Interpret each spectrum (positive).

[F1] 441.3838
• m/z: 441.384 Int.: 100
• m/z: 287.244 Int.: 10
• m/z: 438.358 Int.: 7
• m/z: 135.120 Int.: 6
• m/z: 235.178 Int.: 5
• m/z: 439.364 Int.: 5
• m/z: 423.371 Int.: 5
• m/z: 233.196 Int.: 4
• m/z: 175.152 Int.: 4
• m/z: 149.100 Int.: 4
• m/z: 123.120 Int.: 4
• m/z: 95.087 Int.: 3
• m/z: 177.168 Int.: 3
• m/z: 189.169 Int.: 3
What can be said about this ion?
Mass differences fit H2O to 423.371. By mass alone: 95.087 C7H11+. Retention 8.9 min.

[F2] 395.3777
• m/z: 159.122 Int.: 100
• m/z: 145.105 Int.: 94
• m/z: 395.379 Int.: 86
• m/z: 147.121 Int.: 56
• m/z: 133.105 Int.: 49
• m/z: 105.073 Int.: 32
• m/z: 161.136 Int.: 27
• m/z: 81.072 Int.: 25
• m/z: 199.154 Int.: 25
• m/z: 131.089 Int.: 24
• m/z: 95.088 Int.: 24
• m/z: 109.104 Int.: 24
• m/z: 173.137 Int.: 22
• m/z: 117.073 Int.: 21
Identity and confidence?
By mass alone: 81.072 C6H9+. Retention 9.3 min.

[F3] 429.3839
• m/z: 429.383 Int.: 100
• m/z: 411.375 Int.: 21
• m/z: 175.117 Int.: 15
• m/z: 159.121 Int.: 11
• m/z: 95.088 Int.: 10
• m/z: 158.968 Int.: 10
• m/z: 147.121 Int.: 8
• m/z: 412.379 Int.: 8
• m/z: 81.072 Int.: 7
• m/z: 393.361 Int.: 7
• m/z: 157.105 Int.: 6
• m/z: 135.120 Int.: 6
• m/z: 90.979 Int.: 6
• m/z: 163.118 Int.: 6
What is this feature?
Candidate ion formulas, none certain: C25H53N2OS+ (score 0.18, explains 40%). Mass differences fit H2O to 411.375, 2 H2O to 393.361. Retention 9.4 min.

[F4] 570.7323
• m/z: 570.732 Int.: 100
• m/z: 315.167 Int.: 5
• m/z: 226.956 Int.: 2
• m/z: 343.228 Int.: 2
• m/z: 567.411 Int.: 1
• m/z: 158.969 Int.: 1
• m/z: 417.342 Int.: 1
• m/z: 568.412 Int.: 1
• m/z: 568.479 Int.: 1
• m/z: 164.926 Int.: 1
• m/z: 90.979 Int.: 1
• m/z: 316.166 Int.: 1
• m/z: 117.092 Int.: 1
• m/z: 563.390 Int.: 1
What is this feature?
Reads as inorganic or metal-containing ion. This scan alone may not settle the call. (p = 0.75). Retention 10.0 min.

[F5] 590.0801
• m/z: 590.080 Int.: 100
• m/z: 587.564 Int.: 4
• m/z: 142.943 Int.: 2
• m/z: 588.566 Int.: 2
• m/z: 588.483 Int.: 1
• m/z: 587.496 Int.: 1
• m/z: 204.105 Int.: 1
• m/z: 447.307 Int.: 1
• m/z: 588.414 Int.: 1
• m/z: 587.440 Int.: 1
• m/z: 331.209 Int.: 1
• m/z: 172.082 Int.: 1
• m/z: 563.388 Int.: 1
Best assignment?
Reads as inorganic or metal-containing ion. (p = 0.80). Retention 10.2 min.

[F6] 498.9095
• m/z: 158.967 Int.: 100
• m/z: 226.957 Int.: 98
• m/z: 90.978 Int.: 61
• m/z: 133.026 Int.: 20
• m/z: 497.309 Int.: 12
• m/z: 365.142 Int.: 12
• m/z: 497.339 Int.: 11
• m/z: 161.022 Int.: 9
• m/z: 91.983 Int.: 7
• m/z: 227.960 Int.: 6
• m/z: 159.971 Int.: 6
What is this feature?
Reads as inorganic or metal-containing ion. (p = 0.80). Retention 10.9 min.

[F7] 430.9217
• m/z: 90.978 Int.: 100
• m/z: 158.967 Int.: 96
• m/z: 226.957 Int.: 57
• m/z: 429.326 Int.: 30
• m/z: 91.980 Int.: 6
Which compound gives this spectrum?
Reads as inorganic or metal-containing ion. (p = 0.80). Retention 11.0 min.

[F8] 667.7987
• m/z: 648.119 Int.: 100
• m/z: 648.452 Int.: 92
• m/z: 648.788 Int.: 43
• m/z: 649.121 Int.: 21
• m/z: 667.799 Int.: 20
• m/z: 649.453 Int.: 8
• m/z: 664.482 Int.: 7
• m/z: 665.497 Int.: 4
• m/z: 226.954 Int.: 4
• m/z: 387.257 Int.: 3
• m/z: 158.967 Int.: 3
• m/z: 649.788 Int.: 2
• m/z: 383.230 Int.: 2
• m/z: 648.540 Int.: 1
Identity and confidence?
Reads as inorganic or metal-containing ion. This scan alone may not settle the call. (p = 0.74). Retention 11.1 min.

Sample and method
Source: Homo sapiens
Acquired on: impact
Sample: method: C18 reverse phase, positive ESI, Bruker Maxis Impact; extract: methanol-water (1:1); clinical group: type 1 diabetes; material: feces
Data set: SEED Grants - - Fecal
Tags: GNPS, SEED Grants, Metabolomics, Fecal
